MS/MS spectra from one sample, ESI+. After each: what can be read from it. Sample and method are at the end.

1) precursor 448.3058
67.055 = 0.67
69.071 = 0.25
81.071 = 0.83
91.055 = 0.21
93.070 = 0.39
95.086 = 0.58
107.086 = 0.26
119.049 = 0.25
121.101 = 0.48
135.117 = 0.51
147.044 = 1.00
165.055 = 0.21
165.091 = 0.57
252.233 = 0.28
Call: Likely formula C26H41NO5 ([M+H]+, ion C26H42NO5+). Estimated probability 0.72. Energy setting: 27.5.
Peak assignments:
- m/z 67.055 C5H7+
- m/z 69.071 C5H9+
- m/z 81.071 C6H9+
- m/z 91.055 C7H7+
- m/z 93.070 C7H9+
- m/z 95.086 C7H11+
- m/z 107.086 C8H11+
- m/z 119.049 C8H7O+
- m/z 121.101 C9H13+
- m/z 135.117 C10H15+
- m/z 147.044 C9H7O2+
- m/z 165.055 C9H9O3+
- m/z 165.091 C10H13O2+
- m/z 252.233 C16H30NO+

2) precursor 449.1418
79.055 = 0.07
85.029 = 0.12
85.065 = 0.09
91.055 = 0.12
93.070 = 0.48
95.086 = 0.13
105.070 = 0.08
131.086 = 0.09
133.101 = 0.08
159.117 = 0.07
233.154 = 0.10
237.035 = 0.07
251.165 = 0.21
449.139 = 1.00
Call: By mass alone: 159.117 C12H15+, 133.101 C10H13+, 131.086 C10H11+, 105.070 C8H9+, 95.086 C7H11+, 93.070 C7H9+, 91.055 C7H7+, 85.065 C5H9O+, 79.055 C6H7+. Commonly read as 91.055 (benzyl or tropylium), though other structures fit. Candidate ion formulas, none certain: C26H25O5S+ 0.31; C20H26NaO10+ 0.21. Energy setting: 27.5.

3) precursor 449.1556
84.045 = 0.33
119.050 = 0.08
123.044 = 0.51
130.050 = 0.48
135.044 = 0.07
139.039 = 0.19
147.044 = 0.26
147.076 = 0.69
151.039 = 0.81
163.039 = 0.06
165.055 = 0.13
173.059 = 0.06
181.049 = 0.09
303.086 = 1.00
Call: Likely formula C21H24N2O9 ([M+H]+, ion C21H25N2O9+). Estimated probability 0.85. Energy setting: 27.5.
Candidates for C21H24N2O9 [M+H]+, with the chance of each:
- NC(=O)CCC(NCc1c(O)cc(O)c2c1OC(c1ccc(O)c(O)c1)C(O)C2)C(=O)O (in silico): 15%
- something else: 85%
Peak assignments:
- m/z 84.045 C4H6NO+
- m/z 119.050 C8H7O+
- m/z 123.044 C7H7O2+
- m/z 130.050 C5H8NO3+
- m/z 135.044 C8H7O2+
- m/z 139.039 C7H7O3+
- m/z 147.044 C9H7O2+
- m/z 147.076 C5H11N2O3+
- m/z 151.039 C8H7O3+
- m/z 163.039 C9H7O3+
- m/z 165.055 C9H9O3+
- m/z 173.059 C11H9O2+
- m/z 181.049 C9H9O4+
- m/z 303.086 C16H15O6+

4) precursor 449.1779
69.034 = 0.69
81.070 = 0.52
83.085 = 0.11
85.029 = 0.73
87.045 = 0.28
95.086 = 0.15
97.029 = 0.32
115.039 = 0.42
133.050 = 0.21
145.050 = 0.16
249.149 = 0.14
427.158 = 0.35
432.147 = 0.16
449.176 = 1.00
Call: By mass alone: 133.050 C5H9O4+, 115.039 C5H7O3+, 97.029 C5H5O2+, 95.086 C7H11+, 87.045 C4H7O2+, 85.029 C4H5O2+, 83.085 C6H11+, 81.070 C6H9+. Energy setting: 27.5.

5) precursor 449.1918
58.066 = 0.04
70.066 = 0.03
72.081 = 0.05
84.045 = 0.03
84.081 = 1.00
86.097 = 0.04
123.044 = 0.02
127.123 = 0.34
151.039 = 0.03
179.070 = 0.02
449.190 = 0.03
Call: Candidate ion formulas, none certain: C22H29N2O8+ 0.86. Top candidate: [M+H]+ of C22H28N2O8. Assuming C22H29N2O8+: peaks explained: 127.123 C7H15N2+, 86.097 C5H12N+, 84.081 C5H10N+, 72.081 C4H10N+, 58.066 C3H8N+. Energy setting: 27.5.

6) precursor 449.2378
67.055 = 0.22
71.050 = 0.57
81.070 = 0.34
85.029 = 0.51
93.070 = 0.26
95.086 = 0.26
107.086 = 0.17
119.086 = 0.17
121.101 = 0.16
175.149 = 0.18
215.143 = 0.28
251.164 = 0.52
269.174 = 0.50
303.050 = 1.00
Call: Ion formula probably C21H37O10+. Estimated probability 0.63. Energy setting: 27.5.
Peak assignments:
- m/z 67.055 C5H7+
- m/z 71.050 C4H7O+
- m/z 81.070 C6H9+
- m/z 85.029 C4H5O2+
- m/z 93.070 C7H9+
- m/z 95.086 C7H11+
- m/z 107.086 C8H11+
- m/z 119.086 C9H11+
- m/z 121.101 C9H13+
- m/z 175.149 C13H19+
- m/z 215.143 C15H19O+
- m/z 251.164 C15H23O3+
- m/z 269.174 C15H25O4+

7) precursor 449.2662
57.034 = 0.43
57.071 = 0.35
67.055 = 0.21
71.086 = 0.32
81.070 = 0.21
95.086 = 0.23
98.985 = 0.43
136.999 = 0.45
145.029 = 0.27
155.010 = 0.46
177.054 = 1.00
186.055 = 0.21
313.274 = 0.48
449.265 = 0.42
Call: By mass alone: 95.086 C7H11+, 81.070 C6H9+. Candidate ion formulas, none certain: C22H42O7P+ 0.43. Energy setting: 27.5.

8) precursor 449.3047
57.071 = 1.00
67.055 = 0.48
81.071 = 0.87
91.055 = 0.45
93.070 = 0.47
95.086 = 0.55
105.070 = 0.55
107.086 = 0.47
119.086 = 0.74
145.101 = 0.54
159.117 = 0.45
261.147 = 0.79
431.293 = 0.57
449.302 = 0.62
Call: By mass alone: 159.117 C12H15+, 145.101 C11H13+, 119.086 C9H11+, 107.086 C8H11+, 105.070 C8H9+, 95.086 C7H11+, 93.070 C7H9+, 91.055 C7H7+. Commonly read as 91.055 (benzyl or tropylium), though other structures fit. Energy setting: 27.5.

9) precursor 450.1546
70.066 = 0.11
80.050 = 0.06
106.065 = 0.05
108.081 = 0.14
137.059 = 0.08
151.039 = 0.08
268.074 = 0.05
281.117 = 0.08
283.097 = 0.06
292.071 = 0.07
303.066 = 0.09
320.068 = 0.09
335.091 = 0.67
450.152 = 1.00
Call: By mass alone: 108.081 C7H10N+, 106.065 C7H8N+. Energy setting: 27.5.

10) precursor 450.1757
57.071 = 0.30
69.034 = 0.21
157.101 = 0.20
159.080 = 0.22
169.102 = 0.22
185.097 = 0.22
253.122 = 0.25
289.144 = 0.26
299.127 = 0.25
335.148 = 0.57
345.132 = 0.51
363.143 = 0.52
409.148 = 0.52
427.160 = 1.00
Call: Ion formula probably C22H28NO9+. Estimated probability 0.59. Energy setting: 27.5.
Peak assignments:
- m/z 57.071 C4H9+
- m/z 69.034 C4H5O+
- m/z 157.101 C12H13+
- m/z 159.080 C11H11O+
- m/z 169.102 C13H13+
- m/z 185.097 C13H13O+
- m/z 253.122 C17H17O2+
- m/z 289.144 C17H21O4+
- m/z 335.148 C18H23O6+
- m/z 363.143 C19H23O7+ (loss of C3H5NO2)

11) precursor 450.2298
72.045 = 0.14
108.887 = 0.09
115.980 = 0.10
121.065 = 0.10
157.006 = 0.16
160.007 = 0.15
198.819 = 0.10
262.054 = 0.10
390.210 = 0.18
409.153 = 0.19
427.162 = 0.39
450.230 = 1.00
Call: Mass differences fit C2H4O2 to 390.210. By mass alone: 121.065 C8H9O+. Energy setting: 27.5.

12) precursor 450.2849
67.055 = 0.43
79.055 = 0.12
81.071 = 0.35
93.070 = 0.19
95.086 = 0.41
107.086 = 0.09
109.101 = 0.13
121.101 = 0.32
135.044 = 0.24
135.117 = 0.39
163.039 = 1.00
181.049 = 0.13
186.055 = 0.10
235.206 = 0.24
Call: Likely formula C25H36O6 ([M+NH4]+, ion C25H40NO6+). Estimated probability 0.74. Energy setting: 27.5.
Peak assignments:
- m/z 67.055 C5H7+
- m/z 79.055 C6H7+
- m/z 81.071 C6H9+
- m/z 93.070 C7H9+
- m/z 95.086 C7H11+
- m/z 107.086 C8H11+
- m/z 109.101 C8H13+
- m/z 121.101 C9H13+
- m/z 135.044 C8H7O2+
- m/z 135.117 C10H15+
- m/z 163.039 C9H7O3+
- m/z 186.055 C11H8NO2+
- m/z 235.206 C16H27O+

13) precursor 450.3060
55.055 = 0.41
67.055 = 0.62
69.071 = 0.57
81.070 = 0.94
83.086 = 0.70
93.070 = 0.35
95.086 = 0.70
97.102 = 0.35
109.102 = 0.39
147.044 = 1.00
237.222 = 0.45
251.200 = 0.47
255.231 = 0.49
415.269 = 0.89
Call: Mass differences fit H2O + NH3 to 415.269. By mass alone: 109.102 C8H13+, 97.102 C7H13+, 95.086 C7H11+, 93.070 C7H9+, 83.086 C6H11+, 81.070 C6H9+. Energy setting: 27.5.

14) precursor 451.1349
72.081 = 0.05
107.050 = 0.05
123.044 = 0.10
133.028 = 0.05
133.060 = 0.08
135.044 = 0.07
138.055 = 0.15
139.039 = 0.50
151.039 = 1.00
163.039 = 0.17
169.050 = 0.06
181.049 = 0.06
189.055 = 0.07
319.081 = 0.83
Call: Candidate ion formulas, none certain: C20H23N2O10+ 0.69. Top candidate: [M+H]+ of C20H22N2O10. Assuming C20H23N2O10+: fragment formulas: 319.081 C16H15O7+, 189.055 C11H9O3+, 181.049 C9H9O4+, 169.050 C8H9O4+, 163.039 C9H7O3+, 151.039 C8H7O3+, 139.039 C7H7O3+, 138.055 C7H8NO2+, 135.044 C8H7O2+, 133.060 C4H9N2O3+, 133.028 C8H5O2+, 123.044 C7H7O2+, 107.050 C7H7O+, 72.081 C4H10N+. Energy setting: 27.5.

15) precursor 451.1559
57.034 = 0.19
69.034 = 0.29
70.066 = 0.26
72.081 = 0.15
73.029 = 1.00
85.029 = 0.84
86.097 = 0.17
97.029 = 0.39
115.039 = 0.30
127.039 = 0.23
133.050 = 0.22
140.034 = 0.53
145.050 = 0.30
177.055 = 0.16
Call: Tentatively O=[N+]([O-])c1ccc(OC2OC(COC3OCC(O)C(O)C3O)C(O)C(O)C2O)cc1 or a related isomer (C17H23NO12, [M+NH4]+). Estimated probability 0.52. Energy setting: 27.5.
Candidates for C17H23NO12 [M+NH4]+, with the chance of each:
- O=[N+]([O-])c1ccc(OC2OC(COC3OCC(O)C(O)C3O)C(O)C(O)C2O)cc1: 32%
- something else: 68%
Peak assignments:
- m/z 57.034 C3H5O+
- m/z 69.034 C4H5O+
- m/z 70.066 C4H8N+
- m/z 72.081 C4H10N+
- m/z 73.029 C3H5O2+
- m/z 85.029 C4H5O2+
- m/z 86.097 C5H12N+
- m/z 97.029 C5H5O2+
- m/z 115.039 C5H7O3+
- m/z 127.039 C6H7O3+
- m/z 133.050 C5H9O4+
- m/z 140.034 C6H6NO3+
- m/z 145.050 C6H9O4+
- m/z 177.055 C10H9O3+

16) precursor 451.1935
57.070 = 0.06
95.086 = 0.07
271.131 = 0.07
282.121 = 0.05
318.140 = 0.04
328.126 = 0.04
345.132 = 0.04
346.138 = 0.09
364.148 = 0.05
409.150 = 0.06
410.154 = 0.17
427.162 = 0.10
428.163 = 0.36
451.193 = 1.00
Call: Ion formula probably C21H32NaO9+. Energy setting: 27.5.

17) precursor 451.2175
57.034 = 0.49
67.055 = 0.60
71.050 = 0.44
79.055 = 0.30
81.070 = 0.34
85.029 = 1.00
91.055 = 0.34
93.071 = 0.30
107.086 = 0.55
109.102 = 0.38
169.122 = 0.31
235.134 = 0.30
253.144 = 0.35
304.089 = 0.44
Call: By mass alone: 169.122 C10H17O2+, 109.102 C8H13+, 107.086 C8H11+, 91.055 C7H7+, 85.029 C4H5O2+, 81.070 C6H9+. Commonly read as 91.055 (benzyl or tropylium), though other structures fit. Energy setting: 27.5.

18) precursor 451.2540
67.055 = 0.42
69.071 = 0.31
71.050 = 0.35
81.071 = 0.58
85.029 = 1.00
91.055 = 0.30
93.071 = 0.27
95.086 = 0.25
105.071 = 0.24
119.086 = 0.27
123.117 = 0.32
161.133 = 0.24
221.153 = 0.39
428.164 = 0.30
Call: Ion formula probably C21H39O10+. Estimated probability 0.63. Energy setting: 27.5.
Candidates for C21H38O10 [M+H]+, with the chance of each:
- Atractyloside B, CC(C)(OC1OC(CO)C(O)C(O)C1O)C1CCC(O)(CO)C2CC(O)C(C)(O)C2C1: 6%
- Dictamnoside D, CC(C)(O)C1CCC2(CO)C(O)CCC(C)(O)C2C1OC1OC(CO)C(O)C(O)C1O: 5%
- something else: 89%
Peak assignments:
- m/z 67.055 C5H7+
- m/z 69.071 C5H9+
- m/z 71.050 C4H7O+
- m/z 81.071 C6H9+
- m/z 85.029 C4H5O2+
- m/z 91.055 C7H7+
- m/z 93.071 C7H9+
- m/z 95.086 C7H11+
- m/z 105.071 C8H9+
- m/z 119.086 C9H11+
- m/z 123.117 C9H15+
- m/z 161.133 C12H17+
- m/z 221.153 C14H21O2+

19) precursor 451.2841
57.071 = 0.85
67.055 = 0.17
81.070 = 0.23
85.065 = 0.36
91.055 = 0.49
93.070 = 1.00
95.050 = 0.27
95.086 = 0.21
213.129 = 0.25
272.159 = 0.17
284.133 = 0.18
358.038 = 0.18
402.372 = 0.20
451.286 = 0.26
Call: Ion formula probably C29H39O4+. Estimated probability 0.72. Energy setting: 27.5.
Candidates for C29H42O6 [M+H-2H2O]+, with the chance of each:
- CC(C)C1=CC2CC3(C=O)C4CCC(C)C4CC2(COC2CC4C(C)COC4C(C)O2)C13C(=O)O: 17%
- something else: 83%
Peak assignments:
- m/z 57.071 C4H9+
- m/z 67.055 C5H7+
- m/z 81.070 C6H9+
- m/z 85.065 C5H9O+
- m/z 91.055 C7H7+
- m/z 93.070 C7H9+
- m/z 95.050 C6H7O+
- m/z 95.086 C7H11+
- m/z 451.286 precursor

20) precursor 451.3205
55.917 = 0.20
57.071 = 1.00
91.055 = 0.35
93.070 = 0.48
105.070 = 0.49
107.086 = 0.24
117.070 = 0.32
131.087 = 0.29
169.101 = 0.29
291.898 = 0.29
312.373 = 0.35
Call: Ion formula probably C30H43O3+. Estimated probability 0.87. Energy setting: 27.5.
Peak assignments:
- m/z 57.071 C4H9+
- m/z 91.055 C7H7+
- m/z 93.070 C7H9+
- m/z 105.070 C8H9+
- m/z 107.086 C8H11+
- m/z 117.070 C9H9+
- m/z 169.101 C13H13+

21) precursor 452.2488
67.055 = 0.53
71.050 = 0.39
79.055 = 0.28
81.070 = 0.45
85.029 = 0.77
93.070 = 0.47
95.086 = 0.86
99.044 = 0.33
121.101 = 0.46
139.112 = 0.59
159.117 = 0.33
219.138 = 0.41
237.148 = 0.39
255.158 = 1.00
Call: Likely formula C20H34O10 ([M+NH4]+, ion C20H38NO10+). Estimated probability 0.99. Energy setting: 27.5.
Peak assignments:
- m/z 67.055 C5H7+
- m/z 71.050 C4H7O+
- m/z 79.055 C6H7+
- m/z 81.070 C6H9+
- m/z 85.029 C4H5O2+
- m/z 93.070 C7H9+
- m/z 95.086 C7H11+
- m/z 99.044 C5H7O2+
- m/z 121.101 C9H13+
- m/z 139.112 C9H15O+
- m/z 159.117 C12H15+
- m/z 219.138 C14H19O2+

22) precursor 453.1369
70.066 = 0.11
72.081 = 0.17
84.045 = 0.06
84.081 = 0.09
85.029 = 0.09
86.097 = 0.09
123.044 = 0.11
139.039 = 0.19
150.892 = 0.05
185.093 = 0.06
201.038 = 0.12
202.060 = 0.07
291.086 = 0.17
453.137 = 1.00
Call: Mass differences fit C6H10O5 to 291.086. By mass alone: 139.039 C7H7O3+, 123.044 C7H7O2+, 86.097 C5H12N+, 85.029 C4H5O2+, 84.081 C5H10N+, 84.045 C4H6NO+, 72.081 C4H10N+. Commonly read as 86.097 (leucine or isoleucine immonium), 84.081 (lysine or pipecolate immonium), 84.045 (glutamate or glutamine fragment), though other structures fit. Energy setting: 27.5.

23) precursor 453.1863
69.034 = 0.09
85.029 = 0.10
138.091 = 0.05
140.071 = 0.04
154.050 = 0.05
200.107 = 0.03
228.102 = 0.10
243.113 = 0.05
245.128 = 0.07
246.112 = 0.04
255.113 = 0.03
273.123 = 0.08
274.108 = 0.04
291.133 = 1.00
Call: Ion formula probably C21H29N2O9+. Estimated probability 0.63. Energy setting: 27.5.
Peak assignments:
- m/z 69.034 C4H5O+
- m/z 85.029 C4H5O2+
- m/z 138.091 C8H12NO+
- m/z 140.071 C7H10NO2+
- m/z 154.050 C7H8NO3+
- m/z 228.102 C14H14NO2+
- m/z 243.113 C14H15N2O2+
- m/z 245.128 C14H17N2O2+
- m/z 246.112 C14H16NO3+
- m/z 273.123 C15H17N2O3+
- m/z 274.108 C15H16NO4+
- m/z 291.133 C15H19N2O4+

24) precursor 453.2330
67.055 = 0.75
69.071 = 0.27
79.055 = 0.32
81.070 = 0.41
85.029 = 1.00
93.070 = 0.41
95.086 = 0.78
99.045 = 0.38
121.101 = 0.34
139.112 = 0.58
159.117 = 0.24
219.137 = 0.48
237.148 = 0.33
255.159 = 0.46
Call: Likely formula C20H36O11 ([M+H]+, ion C20H37O11+). Estimated probability 0.83. Energy setting: 27.5.
Peak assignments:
- m/z 67.055 C5H7+
- m/z 69.071 C5H9+
- m/z 79.055 C6H7+
- m/z 81.070 C6H9+
- m/z 85.029 C4H5O2+
- m/z 93.070 C7H9+
- m/z 95.086 C7H11+
- m/z 99.045 C5H7O2+
- m/z 121.101 C9H13+
- m/z 139.112 C9H15O+
- m/z 159.117 C12H15+
- m/z 219.137 C14H19O2+
- m/z 237.148 C14H21O3+
- m/z 255.159 C14H23O4+

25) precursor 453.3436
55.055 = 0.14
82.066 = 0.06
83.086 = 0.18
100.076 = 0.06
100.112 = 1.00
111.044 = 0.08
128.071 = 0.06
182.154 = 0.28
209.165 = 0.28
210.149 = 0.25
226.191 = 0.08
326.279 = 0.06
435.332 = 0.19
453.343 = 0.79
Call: [M+H]+ of C24H44N4O4; best candidate, uncertain: O=C1CCCCC(=O)NCCCCCCNC(=O)CCCCC(=O)NCCCCCCN1. Estimated probability 0.64. Energy setting: 27.5.
Candidates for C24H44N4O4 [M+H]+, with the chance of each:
- O=C1CCCCC(=O)NCCCCCCNC(=O)CCCCC(=O)NCCCCCCN1: 64%
- O=C1CCCCCNC(=O)CCCCCNC(=O)CCCCCNC(=O)CCCCCN1: 3%
- something else: 33%
Peak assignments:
- m/z 55.055 C4H7+
- m/z 82.066 C5H8N+
- m/z 83.086 C6H11+
- m/z 100.076 C5H10NO+
- m/z 100.112 C6H14N+
- m/z 111.044 C6H7O2+
- m/z 128.071 C6H10NO2+
- m/z 182.154 C11H20NO+
- m/z 209.165 C12H21N2O+
- m/z 210.149 C12H20NO2+
- m/z 226.191 C12H24N3O+
- m/z 435.332 C24H43N4O3+ (loss of H2O)
- m/z 453.343 precursor

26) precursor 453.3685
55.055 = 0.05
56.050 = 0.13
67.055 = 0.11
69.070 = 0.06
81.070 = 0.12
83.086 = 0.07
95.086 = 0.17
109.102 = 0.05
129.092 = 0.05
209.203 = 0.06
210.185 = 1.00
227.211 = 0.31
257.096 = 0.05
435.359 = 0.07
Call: Ion formula probably C26H49N2O4+. Estimated probability 0.87. Energy setting: 27.5.
Peak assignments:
- m/z 55.055 C4H7+
- m/z 56.050 C3H6N+
- m/z 67.055 C5H7+
- m/z 69.070 C5H9+
- m/z 81.070 C6H9+
- m/z 83.086 C6H11+
- m/z 95.086 C7H11+
- m/z 109.102 C8H13+
- m/z 129.092 C7H13O2+
- m/z 210.185 C13H24NO+
- m/z 227.211 C13H27N2O+
- m/z 435.359 C26H47N2O3+ (loss of H2O)

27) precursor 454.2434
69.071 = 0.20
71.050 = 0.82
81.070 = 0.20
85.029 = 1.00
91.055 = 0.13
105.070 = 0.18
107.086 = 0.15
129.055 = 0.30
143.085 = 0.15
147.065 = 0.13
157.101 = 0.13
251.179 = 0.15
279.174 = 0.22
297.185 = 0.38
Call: Ion formula probably C23H36NO8+. Estimated probability 0.82. Energy setting: 27.5.
Peak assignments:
- m/z 69.071 C5H9+
- m/z 71.050 C4H7O+
- m/z 81.070 C6H9+
- m/z 85.029 C4H5O2+
- m/z 91.055 C7H7+
- m/z 105.070 C8H9+
- m/z 107.086 C8H11+
- m/z 129.055 C6H9O3+
- m/z 143.085 C11H11+
- m/z 147.065 C6H11O4+
- m/z 157.101 C12H13+
- m/z 279.174 C20H23O+
- m/z 297.185 C20H25O2+

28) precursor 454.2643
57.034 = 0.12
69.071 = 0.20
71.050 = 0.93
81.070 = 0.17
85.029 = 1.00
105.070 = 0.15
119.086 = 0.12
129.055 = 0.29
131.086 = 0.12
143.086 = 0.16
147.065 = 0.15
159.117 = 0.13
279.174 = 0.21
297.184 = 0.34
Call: Ion formula probably C20H40NO10+. Estimated probability 0.53. Energy setting: 27.5.
Peak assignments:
- m/z 57.034 C3H5O+
- m/z 69.071 C5H9+
- m/z 71.050 C4H7O+
- m/z 81.070 C6H9+
- m/z 85.029 C4H5O2+
- m/z 105.070 C8H9+
- m/z 119.086 C9H11+
- m/z 129.055 C6H9O3+
- m/z 131.086 C10H11+
- m/z 143.086 C11H11+
- m/z 147.065 C6H11O4+
- m/z 159.117 C12H15+

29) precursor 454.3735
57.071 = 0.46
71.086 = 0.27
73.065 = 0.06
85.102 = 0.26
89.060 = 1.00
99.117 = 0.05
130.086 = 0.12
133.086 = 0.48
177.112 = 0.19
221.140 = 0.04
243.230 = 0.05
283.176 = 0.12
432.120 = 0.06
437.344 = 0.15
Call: Tentatively CCCCCCCCCCCOCCOCCOCCOCCOCCOCCO or a related isomer (C23H48O7, [M+NH4]+). Estimated probability 0.66. Energy setting: 27.5.
Candidates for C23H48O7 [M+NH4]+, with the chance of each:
- CCCCCCCCCCCOCCOCCOCCOCCOCCOCCO: 66%
- something else: 34%
Peak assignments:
- m/z 57.071 C4H9+
- m/z 71.086 C5H11+
- m/z 73.065 C4H9O+
- m/z 85.102 C6H13+
- m/z 89.060 C4H9O2+
- m/z 99.117 C7H15+
- m/z 133.086 C6H13O3+
- m/z 177.112 C8H17O4+
- m/z 283.176 C12H27O7+

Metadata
Species named by the depositors: Ginkgo biloba
Acquired on: Q Exactive
Title: Reference metabolome of Ginkgo biloba, several tissues, redundant spectra removed
